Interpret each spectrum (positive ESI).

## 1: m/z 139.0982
81.045(20) (C4H5N2+ loss of C2H6N2); 122.072(100) (C6H8N3+ loss of NH3); 123.075(4); 139.098(22) (C6H11N4+ precursor)
-> Likely Cc1ncc(CN)c(N)n1 (C6H10N4, [M+H]+). RT = 14 s.
Ranked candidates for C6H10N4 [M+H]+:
Cc1ncc(CN)c(N)n1 77%
none of these 23%

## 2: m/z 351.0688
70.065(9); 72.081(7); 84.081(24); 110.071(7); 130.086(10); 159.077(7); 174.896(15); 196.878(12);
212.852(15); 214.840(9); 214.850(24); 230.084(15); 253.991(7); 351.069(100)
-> Small ions: 159.077 C6H11N2O3+, 130.086 C6H12NO2+, 110.071 C5H8N3+, 84.081 C5H10N+, 72.081 C4H10N+, 70.065 C4H8N+. RT = 18 s

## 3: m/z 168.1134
78.967(11); 81.045(11) (C4H5N2+ loss of C4H9NO); 95.061(100) (C5H7N2+ loss of C3H7NO); 107.049(57) (C7H7O+ loss of CH7N3); 112.087(36) (C5H10N3+ loss of C3H4O); 120.012(6); 122.072(12) (C6H8N3+ loss of C2H6O); 138.055(6);
139.098(8); 150.055(15); 150.103(25) (C8H12N3+ loss of H2O); 151.087(8) (C8H11N2O+ loss of NH3); 152.071(38); 168.113(47) (C8H14N3O+ precursor)
-> Tentatively N-[2-(1H-imidazol-5-yl)ethyl]propanamide, CCC(=O)NCCc1cnc[nH]1 or a related isomer (C8H13N3O, [M+H]+). The candidate was generated in silico. RT = 21 s.
Ranked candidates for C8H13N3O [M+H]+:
N-[2-(1H-imidazol-5-yl)ethyl]propanamide, CCC(=O)NCCc1cnc[nH]1 (in silico) 71%
none of these 29%

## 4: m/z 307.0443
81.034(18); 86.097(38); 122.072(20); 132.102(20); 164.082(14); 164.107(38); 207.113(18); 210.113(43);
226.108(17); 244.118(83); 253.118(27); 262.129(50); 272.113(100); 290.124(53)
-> Best ion formula, uncertain: C10H12KN4O5+. This ion alone may not settle the call. Much of the strong signal is not assigned to this ion. RT = 23 s

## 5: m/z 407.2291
70.065(12) (C4H8N+); 72.081(8) (C4H10N+); 84.081(72) (C5H10N+); 86.097(8) (C5H12N+); 116.071(13) (C5H10NO2+); 120.081(90) (C8H10N+); 127.051(10) (C5H7N2O2+); 129.103(100) (C6H13N2O+);
130.050(8) (C5H8NO3+); 132.102(6) (C6H14NO2+); 136.076(7) (C8H10NO+); 138.055(9) (C7H8NO2+); 147.077(9) (C5H11N2O3+); 166.087(81) (C9H12NO2+)
-> C20H31N4O5+; most likely C20H30N4O5 as [M+H]+. No structure assigned. RT = 31 s

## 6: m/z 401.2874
70.065(51) (C4H8N+); 72.081(16) (C4H10N+); 84.081(22) (C5H10N+); 86.097(66) (C5H12N+); 116.071(23) (C5H10NO2+); 120.081(62) (C8H10N+); 129.102(19) (C6H13N2O+); 156.077(33) (C6H10N3O2+);
158.093(14) (C6H12N3O2+); 166.087(46) (C9H12NO2+); 175.119(93) (C6H15N4O2+); 199.181(18) (C11H23N2O+); 215.139(15) (C10H19N2O3+); 401.288(100) (C18H37N6O4+ precursor)
-> Tentatively Arg-Ile-Leu, CCC(C)C(NC(=O)C(N)CCCN=C(N)N)C(=O)NC(CC(C)C)C(=O)O or a related isomer (C18H36N6O4, [M+H]+). RT = 31 s

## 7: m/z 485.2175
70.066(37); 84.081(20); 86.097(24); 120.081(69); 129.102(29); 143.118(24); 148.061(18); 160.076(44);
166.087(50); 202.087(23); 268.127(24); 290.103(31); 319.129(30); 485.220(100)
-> Small ions: 166.087 C9H12NO2+, 148.061 C5H10NO4+, 143.118 C7H15N2O+, 129.102 C6H13N2O+, 120.081 C8H10N+, 86.097 C5H12N+, 84.081 C5H10N+, 70.066 C4H8N+. RT = 31 s

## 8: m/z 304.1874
86.097(100) (C5H12N+); 101.071(8) (C4H9N2O+); 116.071(8) (C5H10NO2+); 127.050(29) (C5H7N2O2+); 132.102(27) (C6H14NO2+); 143.118(27) (C7H15N2O+); 145.061(8) (C5H9N2O3+); 157.134(40) (C8H17N2O+);
171.113(13) (C8H15N2O2+); 176.066(9) (C5H10N3O4+); 185.129(13) (C9H17N2O2+); 187.145(18) (C9H19N2O2+); 201.124(8) (C9H17N2O3+); 215.139(8) (C10H19N2O3+ loss of C3H7NO2)
-> C13H26N3O5+; most likely C13H25N3O5 as [M+H]+. No structure assigned. Class: Polypeptides. RT = 37 s.
Ranked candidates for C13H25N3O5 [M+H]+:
Ile-Ala-Thr, CCC(C)C(N)C(=O)NC(C)C(=O)NC(C(=O)O)C(C)O 23%
Ile-Thr-Ala, CCC(C)C(N)C(=O)NC(C(=O)NC(C)C(=O)O)C(C)O 4%
none of these 73%

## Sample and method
Organism or sample type: Homo sapiens
Acquired on: Q Exactive
Study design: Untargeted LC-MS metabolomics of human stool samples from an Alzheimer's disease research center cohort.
Material: stool
Title: U19 Stanford ADRC Samples
Tags: metabolomics, stool samples
